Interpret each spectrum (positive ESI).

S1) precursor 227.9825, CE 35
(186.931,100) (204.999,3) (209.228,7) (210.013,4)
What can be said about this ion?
Reads as inorganic or metal-containing ion. A better scan would help confirm this. Confidence 0.78. tR 8.7 min.

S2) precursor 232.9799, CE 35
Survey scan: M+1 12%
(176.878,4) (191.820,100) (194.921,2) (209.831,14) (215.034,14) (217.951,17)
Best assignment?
Reads as inorganic or metal-containing ion. A better scan would help confirm this. Confidence 0.78. tR 8.7 min.

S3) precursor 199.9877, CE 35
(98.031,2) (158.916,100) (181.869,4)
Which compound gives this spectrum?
Reads as inorganic or metal-containing ion. Confidence 0.65. tR 9.1 min.

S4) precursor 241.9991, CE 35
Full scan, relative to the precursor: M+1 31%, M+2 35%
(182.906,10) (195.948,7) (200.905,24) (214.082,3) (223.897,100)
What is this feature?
Reads as inorganic or metal-containing ion. A better scan would help confirm this. Confidence 0.78. tR 9.3 min.

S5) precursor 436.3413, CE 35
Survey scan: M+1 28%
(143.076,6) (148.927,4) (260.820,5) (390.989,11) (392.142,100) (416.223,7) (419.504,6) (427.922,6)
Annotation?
Tentative composition C26H46NO4+. Some main peaks are unassigned, so the spectrum may be mixed. tR 8.0 min.

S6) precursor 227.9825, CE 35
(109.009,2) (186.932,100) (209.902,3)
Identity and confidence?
Reads as inorganic or metal-containing ion. Confidence 0.65. tR 8.2 min.

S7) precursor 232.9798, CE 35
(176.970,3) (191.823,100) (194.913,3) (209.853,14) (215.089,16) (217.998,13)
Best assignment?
Reads as inorganic or metal-containing ion. A better scan would help confirm this. Confidence 0.78. tR 8.2 min.

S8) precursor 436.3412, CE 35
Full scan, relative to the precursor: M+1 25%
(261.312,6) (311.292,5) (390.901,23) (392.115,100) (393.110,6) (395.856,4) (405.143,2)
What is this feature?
Tentative composition C26H46NO4+. Some main peaks are unassigned, so the spectrum may be mixed. tR 8.4 min.

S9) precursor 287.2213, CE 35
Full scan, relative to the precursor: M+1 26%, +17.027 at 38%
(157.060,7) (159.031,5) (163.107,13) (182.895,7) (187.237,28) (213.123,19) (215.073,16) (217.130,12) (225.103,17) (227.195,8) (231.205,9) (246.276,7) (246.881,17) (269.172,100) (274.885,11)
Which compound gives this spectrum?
Tentative composition C16H31O4+. A better scan would help confirm this. Some main peaks are unassigned, so the spectrum may be mixed. tR 7.9 min.

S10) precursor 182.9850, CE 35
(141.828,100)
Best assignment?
Reads as inorganic or metal-containing ion. Confidence 0.65. The spectrum may be mixed. tR 9.2 min.

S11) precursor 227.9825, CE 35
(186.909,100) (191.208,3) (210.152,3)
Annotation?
Reads as inorganic or metal-containing ion. A better scan would help confirm this. Confidence 0.78. tR 8.8 min.

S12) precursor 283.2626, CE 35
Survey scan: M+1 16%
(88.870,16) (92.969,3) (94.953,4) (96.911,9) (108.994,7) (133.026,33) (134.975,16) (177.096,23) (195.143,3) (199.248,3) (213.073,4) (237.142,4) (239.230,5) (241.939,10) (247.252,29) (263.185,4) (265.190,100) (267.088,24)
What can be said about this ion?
Tentative composition C18H35O2+. A better scan would help confirm this. Some main peaks are unassigned, so the spectrum may be mixed. tR 8.6 min.

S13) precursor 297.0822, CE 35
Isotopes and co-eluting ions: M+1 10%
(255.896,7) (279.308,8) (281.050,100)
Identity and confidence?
Tentatively Fluzinamide, CNC(=O)N1CC(Oc2cccc(C(F)(F)F)c2)C1 (C12H13F3N2O2, [M+Na]+). Confidence 0.61. tR 8.8 min.
Assigned peaks: 281.050 = C11H9F3N2NaO2+ (loss of CH4)

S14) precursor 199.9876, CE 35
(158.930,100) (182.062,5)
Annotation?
Reads as inorganic or metal-containing ion. A better scan would help confirm this. Confidence 0.78. The spectrum may be mixed. tR 8.1 min.

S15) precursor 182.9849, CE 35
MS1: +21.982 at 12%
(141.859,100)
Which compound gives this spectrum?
Reads as inorganic or metal-containing ion. A better scan would help confirm this. Confidence 0.78. tR 8.7 min.

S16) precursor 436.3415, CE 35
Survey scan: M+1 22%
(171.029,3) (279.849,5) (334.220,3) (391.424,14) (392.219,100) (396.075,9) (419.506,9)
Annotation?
Tentative composition C26H46NO4+. Some main peaks are unassigned, so the spectrum may be mixed. tR 8.9 min.

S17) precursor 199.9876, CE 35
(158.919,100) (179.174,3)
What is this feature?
Reads as inorganic or metal-containing ion. Confidence 0.65. tR 9.1 min.

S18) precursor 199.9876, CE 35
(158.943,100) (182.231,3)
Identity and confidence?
Reads as inorganic or metal-containing ion. A better scan would help confirm this. Confidence 0.78. tR 8.6 min.

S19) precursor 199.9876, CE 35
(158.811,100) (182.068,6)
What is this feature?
Reads as inorganic or metal-containing ion. A better scan would help confirm this. Confidence 0.78. The spectrum may be mixed. tR 8.2 min.

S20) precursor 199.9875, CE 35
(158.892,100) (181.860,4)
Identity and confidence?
Reads as inorganic or metal-containing ion. Confidence 0.65. tR 8.7 min.

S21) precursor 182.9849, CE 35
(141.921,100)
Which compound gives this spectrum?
Reads as inorganic or metal-containing ion. A better scan would help confirm this. Confidence 0.78. The spectrum may be mixed. tR 8.3 min.

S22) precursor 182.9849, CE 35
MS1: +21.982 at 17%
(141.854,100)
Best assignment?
Reads as inorganic or metal-containing ion. A better scan would help confirm this. Confidence 0.78. tR 8.7 min.

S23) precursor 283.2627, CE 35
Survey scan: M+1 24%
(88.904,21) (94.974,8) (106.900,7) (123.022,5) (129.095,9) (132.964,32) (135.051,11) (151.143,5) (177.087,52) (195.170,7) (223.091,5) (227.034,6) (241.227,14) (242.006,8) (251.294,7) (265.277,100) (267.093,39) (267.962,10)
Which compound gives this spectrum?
Tentative composition C18H35O2+. A better scan would help confirm this. Some main peaks are unassigned, so the spectrum may be mixed. tR 8.4 min.

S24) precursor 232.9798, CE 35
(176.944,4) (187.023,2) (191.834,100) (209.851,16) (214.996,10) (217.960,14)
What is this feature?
Reads as inorganic or metal-containing ion. A better scan would help confirm this. Confidence 0.78. tR 8.8 min.

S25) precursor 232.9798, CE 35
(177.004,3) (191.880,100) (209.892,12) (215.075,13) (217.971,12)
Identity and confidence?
Reads as inorganic or metal-containing ion. A better scan would help confirm this. Confidence 0.78. tR 8.3 min.

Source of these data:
Listed for the study as a whole: Petroselinum crispum, blank sample
Acquired on: LTQ-FT (Thermo Fisher Scientific)
Run details: cultivar: Paramount; organism: Petroselinum crispum; treatment: cultivation shelf grown; tissue: shoot
Study: LC-MS analysis of parsley
Accession: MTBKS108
